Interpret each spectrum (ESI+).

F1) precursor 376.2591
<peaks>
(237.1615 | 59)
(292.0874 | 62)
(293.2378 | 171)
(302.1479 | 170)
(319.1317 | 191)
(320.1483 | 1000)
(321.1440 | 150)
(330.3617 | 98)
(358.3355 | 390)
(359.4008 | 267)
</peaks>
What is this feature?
Tentative composition C21H34N3O3+. This scan alone may not settle the call. Some main peaks are unassigned, so the spectrum may be mixed. Observed at 861 s.

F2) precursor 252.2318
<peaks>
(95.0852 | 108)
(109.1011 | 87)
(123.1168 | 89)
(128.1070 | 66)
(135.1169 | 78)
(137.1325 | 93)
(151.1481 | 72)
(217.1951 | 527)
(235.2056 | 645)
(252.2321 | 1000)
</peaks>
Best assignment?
Losses from the precursor: NH3 to 235.2056, H2O + NH3 to 217.1951. Likely formula C16H29NO ([M+H]+, ion C16H30NO+). Likely class: Fatty Acyls. Observed at 988 s.

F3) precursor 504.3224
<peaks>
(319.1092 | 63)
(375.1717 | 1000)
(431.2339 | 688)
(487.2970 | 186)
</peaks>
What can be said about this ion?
Losses from the precursor: NH3 to 487.2970. Tentative composition C29H47NO4P+. Observed at 953 s.
Structure candidates for C29H43O4P [M+NH4]+, most likely first: CC(C)(C)c1cc2c(c(C(C)(C)C)c1)OP(=O)(O)Oc1c(cc(C(C)(C)C)cc1C(C)(C)C)C2, p=0.47 | none of these, p=0.53

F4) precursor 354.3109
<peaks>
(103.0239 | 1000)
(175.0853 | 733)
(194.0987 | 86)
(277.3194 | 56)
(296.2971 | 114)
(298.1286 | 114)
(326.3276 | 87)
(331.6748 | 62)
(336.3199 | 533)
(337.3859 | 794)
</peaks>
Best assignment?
Reads as siloxane background ion. This scan alone may not settle the call. Observed at 849 s.

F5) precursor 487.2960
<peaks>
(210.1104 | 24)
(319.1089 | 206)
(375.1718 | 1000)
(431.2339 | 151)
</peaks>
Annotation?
Losses from the precursor: C4H8 to 431.2339. [M+H]+ of C29H43O4P; best candidate, uncertain: CC(C)(C)c1cc2c(c(C(C)(C)C)c1)OP(=O)(O)Oc1c(cc(C(C)(C)C)cc1C(C)(C)C)C2. Likely class: Organic phosphoric acids and derivatives. Observed at 897 s.
Structure candidates for C29H43O4P [M+H]+, most likely first: CC(C)(C)c1cc2c(c(C(C)(C)C)c1)OP(=O)(O)Oc1c(cc(C(C)(C)C)cc1C(C)(C)C)C2, p=0.53 | CC(C)(C)c1ccc2c(C(C)(C)C)c1Cc1c(C(C)(C)C)ccc(c1C(C)(C)C)OP(=O)(O)O2, p=0.04 | COP1(=O)Oc2c(cc(C(C)(C)C)cc2C(C)(C)C)-c2cc(C(C)(C)C)cc(C(C)(C)C)c2O1, p=0.04 | CC(C)(C)c1cc2c(c(C(C)(C)C)c1)Cc1c(cc(C(C)(C)C)cc1C(C)(C)C)OP(=O)(O)O2, p=0.04 | none of these, p=0.35

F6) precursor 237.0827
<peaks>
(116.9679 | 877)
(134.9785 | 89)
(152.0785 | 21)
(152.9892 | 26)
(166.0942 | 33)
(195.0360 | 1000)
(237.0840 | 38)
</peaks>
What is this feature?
Reads as calcium adduct ion (CaC8H21O3S+). Observed at 910 s.

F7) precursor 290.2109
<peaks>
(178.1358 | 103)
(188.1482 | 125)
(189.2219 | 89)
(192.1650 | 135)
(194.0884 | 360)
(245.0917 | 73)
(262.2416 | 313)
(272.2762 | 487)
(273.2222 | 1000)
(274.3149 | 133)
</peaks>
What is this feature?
Tentative composition C18H28NO2+. Some main peaks are unassigned, so the spectrum may be mixed. Observed at 878 s.

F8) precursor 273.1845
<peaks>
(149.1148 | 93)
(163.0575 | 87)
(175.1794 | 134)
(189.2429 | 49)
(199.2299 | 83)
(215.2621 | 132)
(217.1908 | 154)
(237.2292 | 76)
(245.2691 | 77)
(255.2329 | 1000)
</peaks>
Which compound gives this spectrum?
Tentative composition C18H25O2+. This scan alone may not settle the call. Some main peaks are unassigned, so the spectrum may be mixed. Observed at 868 s.

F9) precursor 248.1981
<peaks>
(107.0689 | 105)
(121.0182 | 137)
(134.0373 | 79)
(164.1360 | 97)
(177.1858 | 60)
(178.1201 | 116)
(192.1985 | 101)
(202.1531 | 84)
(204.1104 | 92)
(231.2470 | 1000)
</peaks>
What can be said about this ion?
The ion is C14H27NNaO+. This ion alone may not settle the call. Some main peaks are unassigned, so the spectrum may be mixed. Observed at 873 s.

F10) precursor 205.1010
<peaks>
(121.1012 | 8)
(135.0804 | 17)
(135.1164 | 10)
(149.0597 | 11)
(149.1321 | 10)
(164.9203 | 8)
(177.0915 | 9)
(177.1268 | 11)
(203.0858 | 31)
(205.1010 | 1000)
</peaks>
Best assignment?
Tentative composition C16H13+. This spectrum alone may not be enough to confirm it. Observed at 923 s.

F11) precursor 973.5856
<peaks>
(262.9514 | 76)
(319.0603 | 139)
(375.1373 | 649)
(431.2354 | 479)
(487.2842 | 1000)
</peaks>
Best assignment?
Tentative composition C58H87O8P2+. This scan alone may not settle the call. Observed at 949 s.
Structure candidates for C29H43O4P [2M+H]+, most likely first: CC(C)(C)c1cc2c(c(C(C)(C)C)c1)OP(=O)(O)Oc1c(cc(C(C)(C)C)cc1C(C)(C)C)C2, p=0.30 | none of these, p=0.70

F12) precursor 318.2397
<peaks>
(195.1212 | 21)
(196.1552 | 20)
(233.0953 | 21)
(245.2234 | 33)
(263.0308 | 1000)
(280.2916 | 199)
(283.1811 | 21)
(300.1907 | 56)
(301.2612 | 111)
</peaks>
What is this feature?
The ion is C18H33NNaO2+. This ion alone may not settle the call. Some main peaks are unassigned, so the spectrum may be mixed. Observed at 920 s.

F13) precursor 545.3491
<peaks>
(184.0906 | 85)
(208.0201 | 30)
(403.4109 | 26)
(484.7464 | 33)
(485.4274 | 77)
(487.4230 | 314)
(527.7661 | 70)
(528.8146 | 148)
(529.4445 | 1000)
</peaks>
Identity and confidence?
Tentative composition C31H50N2O4P+. This ion alone may not settle the call. Some main peaks are unassigned, so the spectrum may be mixed. Observed at 958 s.

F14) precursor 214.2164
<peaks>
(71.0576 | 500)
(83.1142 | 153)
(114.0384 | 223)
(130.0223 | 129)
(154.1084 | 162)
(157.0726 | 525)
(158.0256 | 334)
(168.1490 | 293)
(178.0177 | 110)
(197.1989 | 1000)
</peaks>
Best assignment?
Tentative composition C13H28NO+. This scan alone may not settle the call. Some main peaks are unassigned, so the spectrum may be mixed. Observed at 890 s.

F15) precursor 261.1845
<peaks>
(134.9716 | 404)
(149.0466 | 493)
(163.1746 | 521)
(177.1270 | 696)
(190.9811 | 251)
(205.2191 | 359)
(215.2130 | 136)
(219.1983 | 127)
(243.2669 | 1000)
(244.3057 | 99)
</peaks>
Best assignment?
Tentative composition C17H25O2+. This scan alone may not settle the call. Some main peaks are unassigned, so the spectrum may be mixed. Observed at 978 s.

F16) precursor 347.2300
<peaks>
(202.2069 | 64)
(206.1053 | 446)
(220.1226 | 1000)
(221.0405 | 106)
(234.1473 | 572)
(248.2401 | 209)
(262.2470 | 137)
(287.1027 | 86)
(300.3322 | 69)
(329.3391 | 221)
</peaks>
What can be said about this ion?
Tentative composition C18H32N2NaO3+. This ion alone may not settle the call. Observed at 902 s.

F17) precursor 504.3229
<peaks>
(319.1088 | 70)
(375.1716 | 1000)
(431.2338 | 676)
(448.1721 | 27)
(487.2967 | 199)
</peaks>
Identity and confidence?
Losses from the precursor: NH3 to 487.2967. Tentative composition C29H47NO4P+. Observed at 887 s.
Structure candidates for C29H43O4P [M+NH4]+, most likely first: CC(C)(C)c1cc2c(c(C(C)(C)C)c1)OP(=O)(O)Oc1c(cc(C(C)(C)C)cc1C(C)(C)C)C2, p=0.47 | none of these, p=0.53

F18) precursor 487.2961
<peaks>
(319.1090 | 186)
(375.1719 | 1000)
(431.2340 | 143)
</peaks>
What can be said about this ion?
Losses from the precursor: C4H8 to 431.2340. [M+H]+ of C29H43O4P; best candidate, uncertain: CC(C)(C)c1cc2c(c(C(C)(C)C)c1)OP(=O)(O)Oc1c(cc(C(C)(C)C)cc1C(C)(C)C)C2. Likely class: Organic phosphoric acids and derivatives. Observed at 957 s.
Structure candidates for C29H43O4P [M+H]+, most likely first: CC(C)(C)c1cc2c(c(C(C)(C)C)c1)OP(=O)(O)Oc1c(cc(C(C)(C)C)cc1C(C)(C)C)C2, p=0.54 | CC(C)(C)c1ccc2c(C(C)(C)C)c1Cc1c(C(C)(C)C)ccc(c1C(C)(C)C)OP(=O)(O)O2, p=0.04 | COP1(=O)Oc2c(cc(C(C)(C)C)cc2C(C)(C)C)-c2cc(C(C)(C)C)cc(C(C)(C)C)c2O1, p=0.04 | CC(C)(C)c1cc2c(c(C(C)(C)C)c1)Cc1c(cc(C(C)(C)C)cc1C(C)(C)C)OP(=O)(O)O2, p=0.04 | none of these, p=0.34

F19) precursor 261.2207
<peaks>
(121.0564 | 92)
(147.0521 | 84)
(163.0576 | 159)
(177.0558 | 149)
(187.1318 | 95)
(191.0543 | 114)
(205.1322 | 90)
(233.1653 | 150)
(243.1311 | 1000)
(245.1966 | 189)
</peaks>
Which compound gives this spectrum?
The ion is C18H29O+. This scan alone may not settle the call. Some main peaks are unassigned, so the spectrum may be mixed. Observed at 877 s.

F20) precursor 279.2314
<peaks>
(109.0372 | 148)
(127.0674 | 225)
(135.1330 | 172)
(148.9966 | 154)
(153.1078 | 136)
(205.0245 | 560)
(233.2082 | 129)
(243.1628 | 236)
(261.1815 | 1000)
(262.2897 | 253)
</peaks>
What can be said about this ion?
The ion is C18H31O2+. This scan alone may not settle the call. Some main peaks are unassigned, so the spectrum may be mixed. Observed at 908 s.

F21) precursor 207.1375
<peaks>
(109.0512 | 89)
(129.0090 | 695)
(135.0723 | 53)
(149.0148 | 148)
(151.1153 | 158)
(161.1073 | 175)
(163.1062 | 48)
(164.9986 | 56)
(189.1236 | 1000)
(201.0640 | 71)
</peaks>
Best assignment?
The ion is C13H19O2+. This scan alone may not settle the call. Some main peaks are unassigned, so the spectrum may be mixed. Observed at 892 s.

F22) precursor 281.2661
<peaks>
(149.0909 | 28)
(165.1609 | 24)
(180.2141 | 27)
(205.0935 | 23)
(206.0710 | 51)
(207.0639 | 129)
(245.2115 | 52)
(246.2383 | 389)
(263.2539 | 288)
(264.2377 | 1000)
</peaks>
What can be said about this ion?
Tentative composition C18H34NO+. What was isolated is the M+1 isotope of that ion. Observed at 857 s.

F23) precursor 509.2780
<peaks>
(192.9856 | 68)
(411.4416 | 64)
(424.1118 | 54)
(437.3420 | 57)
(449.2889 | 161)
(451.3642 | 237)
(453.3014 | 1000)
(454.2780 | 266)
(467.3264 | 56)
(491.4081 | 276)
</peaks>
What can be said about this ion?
The ion is C29H43NaO4P+. This ion alone may not settle the call. Observed at 851 s.

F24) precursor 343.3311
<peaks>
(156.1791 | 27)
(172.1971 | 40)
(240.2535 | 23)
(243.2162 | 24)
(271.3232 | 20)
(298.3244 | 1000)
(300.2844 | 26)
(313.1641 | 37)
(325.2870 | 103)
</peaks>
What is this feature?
Tentative composition C20H43N2O2+. This scan alone may not settle the call. Observed at 985 s.

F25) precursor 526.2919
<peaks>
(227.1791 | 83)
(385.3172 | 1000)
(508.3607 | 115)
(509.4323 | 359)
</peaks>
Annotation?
Tentative composition C27H45NO7P+. This scan alone may not settle the call. Observed at 936 s.

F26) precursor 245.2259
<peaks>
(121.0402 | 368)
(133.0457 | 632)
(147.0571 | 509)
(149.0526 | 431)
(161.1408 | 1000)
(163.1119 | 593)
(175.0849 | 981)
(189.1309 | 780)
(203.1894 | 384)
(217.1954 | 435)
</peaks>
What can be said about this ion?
Losses from the precursor: C2H4 to 217.1954. The ion is C18H29+. This scan alone may not settle the call. Some main peaks are unassigned, so the spectrum may be mixed. Observed at 984 s.

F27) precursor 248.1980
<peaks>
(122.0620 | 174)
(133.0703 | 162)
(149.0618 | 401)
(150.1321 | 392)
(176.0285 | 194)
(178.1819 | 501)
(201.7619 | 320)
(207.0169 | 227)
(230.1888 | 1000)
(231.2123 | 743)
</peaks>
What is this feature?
Losses from the precursor: H2O to 230.1888. The ion is C14H27NNaO+. This ion alone may not settle the call. Some main peaks are unassigned, so the spectrum may be mixed. Observed at 940 s.

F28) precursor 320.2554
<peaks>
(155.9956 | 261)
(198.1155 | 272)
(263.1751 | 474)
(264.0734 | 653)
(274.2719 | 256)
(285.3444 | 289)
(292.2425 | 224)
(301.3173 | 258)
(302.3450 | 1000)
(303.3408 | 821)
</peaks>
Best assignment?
The ion is C18H35NNaO2+. This ion alone may not settle the call. Observed at 880 s.

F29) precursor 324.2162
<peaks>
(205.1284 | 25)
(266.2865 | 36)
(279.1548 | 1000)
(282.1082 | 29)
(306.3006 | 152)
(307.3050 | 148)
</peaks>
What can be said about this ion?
Tentative composition C18H30NO4+. Some main peaks are unassigned, so the spectrum may be mixed. Observed at 859 s.

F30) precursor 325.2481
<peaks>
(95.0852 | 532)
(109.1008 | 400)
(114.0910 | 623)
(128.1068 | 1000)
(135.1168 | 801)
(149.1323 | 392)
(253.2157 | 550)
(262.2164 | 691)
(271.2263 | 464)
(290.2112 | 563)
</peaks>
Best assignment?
Losses from the precursor: H2O + NH3 to 290.2112. Tentative composition C18H33N2O3+. This scan alone may not settle the call. Observed at 929 s.

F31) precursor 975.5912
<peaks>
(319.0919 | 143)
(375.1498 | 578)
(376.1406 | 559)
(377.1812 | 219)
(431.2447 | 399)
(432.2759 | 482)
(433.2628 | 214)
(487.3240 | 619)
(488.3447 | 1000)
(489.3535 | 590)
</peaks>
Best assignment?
Tentative composition C58H87O8P2+. What was isolated is the M+2 isotope of that ion. Observed at 955 s.

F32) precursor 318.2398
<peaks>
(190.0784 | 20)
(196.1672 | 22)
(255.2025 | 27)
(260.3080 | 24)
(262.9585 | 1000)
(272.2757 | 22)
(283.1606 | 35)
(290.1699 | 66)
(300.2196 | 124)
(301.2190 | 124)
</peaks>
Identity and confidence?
The ion is C18H33NNaO2+. This ion alone may not settle the call. Some main peaks are unassigned, so the spectrum may be mixed. Observed at 850 s.

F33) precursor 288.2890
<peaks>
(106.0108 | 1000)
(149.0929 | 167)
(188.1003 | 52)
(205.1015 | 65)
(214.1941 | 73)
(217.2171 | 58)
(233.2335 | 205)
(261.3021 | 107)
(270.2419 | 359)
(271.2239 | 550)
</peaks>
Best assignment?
Tentative composition C17H38NO2+. Some main peaks are unassigned, so the spectrum may be mixed. Observed at 871 s.

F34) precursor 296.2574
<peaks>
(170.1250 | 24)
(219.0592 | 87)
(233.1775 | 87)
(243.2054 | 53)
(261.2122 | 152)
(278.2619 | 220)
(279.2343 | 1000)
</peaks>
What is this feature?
The ion is C18H34NO2+. This scan alone may not settle the call. Observed at 917 s.

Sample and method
Organism or sample type: Homo sapiens
MS platform: LTQ Orbitrap Velos
Study design: Human Calu-3 2B4 lung cells were mock-treated or infected with MERS-CoV variants (icMERS, RFP-reporter, and deletion mutants delta16, delta35, delta4b) and sampled over a time course. Lipid extracts were analysed to study the host lipidome response to infection.
Treatment: MERS-CoV delta16 mutant infection
Time: 18 hours
Method: lipidomics, positive mode
Material: Calu-3 2B4 cells
Dataset: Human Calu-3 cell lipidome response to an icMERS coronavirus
